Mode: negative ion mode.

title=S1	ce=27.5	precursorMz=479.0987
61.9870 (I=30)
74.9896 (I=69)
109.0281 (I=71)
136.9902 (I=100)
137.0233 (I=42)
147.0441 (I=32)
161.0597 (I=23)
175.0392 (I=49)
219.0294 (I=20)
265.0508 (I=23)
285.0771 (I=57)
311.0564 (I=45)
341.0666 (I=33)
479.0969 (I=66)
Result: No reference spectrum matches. Formula: undetermined.

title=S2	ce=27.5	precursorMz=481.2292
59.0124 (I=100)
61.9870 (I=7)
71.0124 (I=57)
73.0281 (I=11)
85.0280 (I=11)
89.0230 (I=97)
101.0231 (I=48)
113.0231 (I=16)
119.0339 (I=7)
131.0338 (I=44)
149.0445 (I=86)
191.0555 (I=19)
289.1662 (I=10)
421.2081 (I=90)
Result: Best ion formula, uncertain: C21H37O12-. The call may need more than this one scan.

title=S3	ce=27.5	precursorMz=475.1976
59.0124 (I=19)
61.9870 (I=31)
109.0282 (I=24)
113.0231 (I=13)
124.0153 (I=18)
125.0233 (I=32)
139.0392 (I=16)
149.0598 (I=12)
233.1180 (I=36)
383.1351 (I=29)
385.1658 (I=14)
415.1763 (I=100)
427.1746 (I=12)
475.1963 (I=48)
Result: Best ion formula, uncertain: C25H31O9-.

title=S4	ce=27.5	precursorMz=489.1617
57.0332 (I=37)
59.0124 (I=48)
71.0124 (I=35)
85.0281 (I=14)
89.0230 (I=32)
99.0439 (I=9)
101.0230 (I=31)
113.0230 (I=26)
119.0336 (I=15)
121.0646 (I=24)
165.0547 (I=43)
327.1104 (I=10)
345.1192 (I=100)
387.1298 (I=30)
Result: C21H29O13-; most likely C21H30O13 as [M-H]-. No structure assigned.

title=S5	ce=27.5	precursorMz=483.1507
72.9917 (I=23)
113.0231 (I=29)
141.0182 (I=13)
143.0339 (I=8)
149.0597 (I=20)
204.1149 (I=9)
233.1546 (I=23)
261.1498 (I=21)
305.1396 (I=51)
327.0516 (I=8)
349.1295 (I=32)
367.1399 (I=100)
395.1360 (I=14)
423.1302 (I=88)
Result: Best ion formula, uncertain: C22H27O12-.
Annotated peaks: 233.1546 C15H21O2-; 261.1498 C16H21O3-; 305.1396 C17H21O5-; 349.1295 C18H21O7-; 367.1399 C18H23O8-; 395.1360 C19H23O9- loss of C3H4O3; 423.1302 C20H23O10- loss of C2H4O2

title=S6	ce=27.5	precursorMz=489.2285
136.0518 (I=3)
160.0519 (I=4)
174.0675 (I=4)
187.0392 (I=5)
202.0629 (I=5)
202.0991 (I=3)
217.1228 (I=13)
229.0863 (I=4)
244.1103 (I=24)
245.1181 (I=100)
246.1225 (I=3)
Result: Best ion formula, uncertain: C30H33O6-.
Annotated peaks: 217.1228 C14H17O2-; 244.1103 C15H16O3-•; 245.1181 C15H17O3-

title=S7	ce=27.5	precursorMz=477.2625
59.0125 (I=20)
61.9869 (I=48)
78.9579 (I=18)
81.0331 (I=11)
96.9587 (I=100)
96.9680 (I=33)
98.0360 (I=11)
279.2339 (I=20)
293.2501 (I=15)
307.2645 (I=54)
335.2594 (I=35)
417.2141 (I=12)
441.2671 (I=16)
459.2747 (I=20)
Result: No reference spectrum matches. Formula: undetermined. By mass alone: 98.0360 C3H4N3O-.

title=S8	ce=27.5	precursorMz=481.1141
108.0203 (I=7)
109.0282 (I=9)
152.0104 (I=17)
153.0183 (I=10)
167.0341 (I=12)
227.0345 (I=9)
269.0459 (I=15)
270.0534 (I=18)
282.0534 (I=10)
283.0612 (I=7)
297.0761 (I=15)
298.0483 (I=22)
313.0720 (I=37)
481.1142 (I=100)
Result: Best ion formula, uncertain: C25H21O10-.
Annotated peaks: 227.0345 C13H7O4-; 269.0459 C15H9O5-; 270.0534 C15H10O5-•; 282.0534 C16H10O5-•; 283.0612 C16H11O5-; 298.0483 C16H10O6-•; 313.0720 C17H13O6-; 481.1142 precursor

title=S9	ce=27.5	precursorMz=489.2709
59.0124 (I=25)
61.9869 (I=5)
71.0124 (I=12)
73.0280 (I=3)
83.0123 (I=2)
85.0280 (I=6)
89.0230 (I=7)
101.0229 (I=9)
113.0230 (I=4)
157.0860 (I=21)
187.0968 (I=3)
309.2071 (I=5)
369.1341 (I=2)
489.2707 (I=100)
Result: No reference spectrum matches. Candidate ion formulas, none certain: C25H37N4O6- (score 0.14, explains 88%). Mass differences fit C6H12O6 to 309.2071.

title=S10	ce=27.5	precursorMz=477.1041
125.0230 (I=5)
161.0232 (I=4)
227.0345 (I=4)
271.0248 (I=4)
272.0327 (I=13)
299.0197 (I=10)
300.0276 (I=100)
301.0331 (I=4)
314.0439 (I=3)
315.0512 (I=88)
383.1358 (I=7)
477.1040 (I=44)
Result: [M-H]- of C22H22O12; a weak lead is Neochilenin, COc1c(-c2ccc(OC3OC(CO)C(O)C(O)C3O)c(O)c2)oc2cc(O)cc(O)c2c1=O or something close to it.
Annotated peaks: 272.0327 C14H8O6-•; 300.0276 C15H8O7-•; 315.0512 C16H11O7-; 477.1040 precursor

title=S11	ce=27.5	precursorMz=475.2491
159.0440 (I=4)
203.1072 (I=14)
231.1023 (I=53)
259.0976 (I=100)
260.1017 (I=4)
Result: Best ion formula, uncertain: C30H35O5-.
Annotated peaks: 203.1072 C13H15O2-; 231.1023 C14H15O3-; 259.0976 C15H15O4-

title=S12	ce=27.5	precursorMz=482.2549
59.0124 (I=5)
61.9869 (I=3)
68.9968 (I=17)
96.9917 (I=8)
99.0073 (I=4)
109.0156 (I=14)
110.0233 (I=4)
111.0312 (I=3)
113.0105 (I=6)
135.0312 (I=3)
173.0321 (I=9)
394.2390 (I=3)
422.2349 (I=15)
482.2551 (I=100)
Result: Best ion formula, uncertain: C28H36NO6-.

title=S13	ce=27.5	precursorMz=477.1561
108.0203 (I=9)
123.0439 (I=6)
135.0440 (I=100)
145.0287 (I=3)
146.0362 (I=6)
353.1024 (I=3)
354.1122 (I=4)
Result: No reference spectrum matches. Candidate ion formulas, none certain: C20H25N6O6S- (score 0.26, explains 96%). By mass alone: 108.0203 C4H2N3O-.

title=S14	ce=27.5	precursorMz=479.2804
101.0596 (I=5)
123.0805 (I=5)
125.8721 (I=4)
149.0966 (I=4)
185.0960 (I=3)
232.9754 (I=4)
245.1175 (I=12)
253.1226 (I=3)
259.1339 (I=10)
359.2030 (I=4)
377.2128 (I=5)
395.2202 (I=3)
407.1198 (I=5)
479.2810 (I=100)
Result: Best ion formula, uncertain: C30H39O5-.

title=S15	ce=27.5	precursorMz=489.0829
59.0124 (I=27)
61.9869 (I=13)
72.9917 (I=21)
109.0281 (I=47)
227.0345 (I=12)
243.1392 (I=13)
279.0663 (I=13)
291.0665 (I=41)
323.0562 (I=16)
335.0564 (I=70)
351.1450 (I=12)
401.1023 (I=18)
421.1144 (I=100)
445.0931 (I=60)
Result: Composition C26H17O10-; not identified further.

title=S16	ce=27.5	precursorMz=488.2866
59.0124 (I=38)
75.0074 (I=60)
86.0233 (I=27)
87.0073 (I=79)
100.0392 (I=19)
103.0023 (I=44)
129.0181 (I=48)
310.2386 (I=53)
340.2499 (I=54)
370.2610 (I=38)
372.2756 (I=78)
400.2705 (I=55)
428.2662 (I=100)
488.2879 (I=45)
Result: Best ion formula, uncertain: C24H42NO9-.
Annotated peaks: 310.2386 C18H32NO3-; 340.2499 C19H34NO4-; 370.2610 C20H36NO5-; 372.2756 C20H38NO5-; 400.2705 C21H38NO6- loss of C3H4O3; 428.2662 C22H38NO7- loss of C2H4O2; 488.2879 precursor

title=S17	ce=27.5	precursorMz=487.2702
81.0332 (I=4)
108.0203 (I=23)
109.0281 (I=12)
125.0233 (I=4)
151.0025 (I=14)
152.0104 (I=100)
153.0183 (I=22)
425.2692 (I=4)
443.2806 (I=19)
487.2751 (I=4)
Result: Best ion formula, uncertain: C28H39O7-.

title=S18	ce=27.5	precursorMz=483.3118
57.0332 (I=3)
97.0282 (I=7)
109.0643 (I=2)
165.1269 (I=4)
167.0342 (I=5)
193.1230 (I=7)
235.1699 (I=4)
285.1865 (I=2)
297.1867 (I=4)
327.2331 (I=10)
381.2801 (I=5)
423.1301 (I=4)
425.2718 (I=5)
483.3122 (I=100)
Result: Composition C30H43O5-; not identified further.

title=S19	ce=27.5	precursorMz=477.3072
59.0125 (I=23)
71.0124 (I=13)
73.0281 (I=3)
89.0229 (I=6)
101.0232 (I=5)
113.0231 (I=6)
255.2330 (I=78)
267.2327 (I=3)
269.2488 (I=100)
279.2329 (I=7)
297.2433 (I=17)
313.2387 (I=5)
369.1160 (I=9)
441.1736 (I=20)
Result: Best ion formula, uncertain: C24H45O9-.
Annotated peaks: 255.2330 C16H31O2-; 269.2488 C17H33O2-; 279.2329 C18H31O2-; 297.2433 C18H33O3-; 313.2387 C18H33O4-

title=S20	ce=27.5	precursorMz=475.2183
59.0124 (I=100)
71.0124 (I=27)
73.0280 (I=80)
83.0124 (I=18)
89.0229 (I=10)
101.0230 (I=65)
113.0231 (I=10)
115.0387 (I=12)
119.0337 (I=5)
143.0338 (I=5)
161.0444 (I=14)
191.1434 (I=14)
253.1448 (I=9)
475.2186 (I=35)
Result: C22H35O11-; most likely C22H36O11 as [M-H]-. No structure assigned.

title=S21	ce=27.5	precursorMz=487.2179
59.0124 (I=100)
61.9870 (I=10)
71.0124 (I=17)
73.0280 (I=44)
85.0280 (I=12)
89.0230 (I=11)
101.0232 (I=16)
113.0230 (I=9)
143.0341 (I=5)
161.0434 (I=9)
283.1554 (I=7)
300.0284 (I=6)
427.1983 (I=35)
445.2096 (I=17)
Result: Composition C23H35O11-; not identified further.

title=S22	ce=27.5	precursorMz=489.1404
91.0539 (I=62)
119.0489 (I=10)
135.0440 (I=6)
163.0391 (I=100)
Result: C24H25O11-; most likely C24H26O11 as [M-H]-. No structure assigned.

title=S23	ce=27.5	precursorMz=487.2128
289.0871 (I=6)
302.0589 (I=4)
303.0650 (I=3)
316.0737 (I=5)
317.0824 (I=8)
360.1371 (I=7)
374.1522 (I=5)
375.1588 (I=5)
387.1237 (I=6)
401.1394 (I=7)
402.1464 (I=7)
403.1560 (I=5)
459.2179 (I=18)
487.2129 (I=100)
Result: Best ion formula, uncertain: C30H31O6-.
Annotated peaks: 289.0871 C19H13O3-; 302.0589 C19H10O4-•; 316.0737 C20H12O4-•; 317.0824 C20H13O4-; 360.1371 C23H20O4-•; 374.1522 C24H22O4-•; 387.1237 C24H19O5-; 401.1394 C25H21O5- loss of C5H10O; 402.1464 C25H22O5-•; 403.1560 C25H23O5- loss of C5H8O; 459.2179 C29H31O5- loss of CO; 487.2129 precursor

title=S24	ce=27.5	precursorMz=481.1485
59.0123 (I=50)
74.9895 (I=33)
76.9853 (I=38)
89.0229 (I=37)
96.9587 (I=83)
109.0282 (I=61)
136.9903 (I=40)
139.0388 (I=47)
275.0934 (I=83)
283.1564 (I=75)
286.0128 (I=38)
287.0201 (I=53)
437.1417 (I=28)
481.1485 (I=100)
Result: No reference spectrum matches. Formula: undetermined.

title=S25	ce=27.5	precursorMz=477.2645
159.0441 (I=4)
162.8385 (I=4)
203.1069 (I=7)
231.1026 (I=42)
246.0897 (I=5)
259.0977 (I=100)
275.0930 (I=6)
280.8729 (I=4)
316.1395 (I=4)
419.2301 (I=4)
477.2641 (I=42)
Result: C30H37O5-; most likely C30H38O5 as [M-H]-. No structure assigned.
Annotated peaks: 231.1026 C14H15O3-; 259.0977 C15H15O4-; 275.0930 C15H15O5-; 477.2641 precursor

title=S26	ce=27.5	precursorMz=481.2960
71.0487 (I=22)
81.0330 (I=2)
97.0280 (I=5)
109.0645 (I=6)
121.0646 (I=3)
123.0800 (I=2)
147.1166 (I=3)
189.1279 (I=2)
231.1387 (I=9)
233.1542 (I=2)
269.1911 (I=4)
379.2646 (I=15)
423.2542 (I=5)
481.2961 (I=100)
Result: Best ion formula, uncertain: C30H41O5-.

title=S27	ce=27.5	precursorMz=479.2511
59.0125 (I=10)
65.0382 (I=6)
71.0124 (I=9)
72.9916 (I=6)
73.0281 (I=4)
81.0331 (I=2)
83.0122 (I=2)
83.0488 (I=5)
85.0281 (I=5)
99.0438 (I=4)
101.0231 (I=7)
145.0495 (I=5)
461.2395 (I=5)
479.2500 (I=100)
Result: C22H39O11-; most likely C22H40O11 as [M-H]-. No structure assigned.

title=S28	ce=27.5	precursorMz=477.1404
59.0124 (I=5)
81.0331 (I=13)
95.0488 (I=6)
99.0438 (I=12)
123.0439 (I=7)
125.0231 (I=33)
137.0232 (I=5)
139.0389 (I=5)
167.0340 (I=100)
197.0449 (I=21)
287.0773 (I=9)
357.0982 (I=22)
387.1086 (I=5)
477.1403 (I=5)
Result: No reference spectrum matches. Formula: undetermined.

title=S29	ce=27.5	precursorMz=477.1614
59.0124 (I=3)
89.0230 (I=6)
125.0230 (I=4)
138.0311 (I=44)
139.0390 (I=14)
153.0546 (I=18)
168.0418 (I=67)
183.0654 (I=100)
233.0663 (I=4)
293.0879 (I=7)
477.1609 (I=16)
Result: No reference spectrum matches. Formula: undetermined. By mass alone: 168.0418 C6H6N3O3-, 138.0311 C5H4N3O2-.

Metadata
Study organism: Ginkgo biloba
Instrument: Q Exactive
Title: Reference metabolome of Ginkgo biloba, several tissues, redundant spectra removed
